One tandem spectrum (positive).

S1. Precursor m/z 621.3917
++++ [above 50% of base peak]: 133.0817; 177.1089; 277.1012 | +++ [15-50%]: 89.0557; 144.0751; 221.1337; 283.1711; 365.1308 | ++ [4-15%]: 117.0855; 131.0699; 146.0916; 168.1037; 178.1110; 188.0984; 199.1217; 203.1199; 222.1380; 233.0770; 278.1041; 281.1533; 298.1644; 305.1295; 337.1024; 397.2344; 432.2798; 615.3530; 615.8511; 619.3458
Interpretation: By mass alone: 146.0916 C5H12N3O2+, 131.0699 C6H11O3+. Elutes at 250 s.

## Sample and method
Organism: Homo sapiens
Instrument: maXis
Study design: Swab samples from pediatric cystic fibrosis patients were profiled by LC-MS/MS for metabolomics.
Clinical group: pediatric cystic fibrosis
Method: maXis LC-MS/MS
Study: Pediatric CF samples
Tags: Cystic fibrosis, pediatric
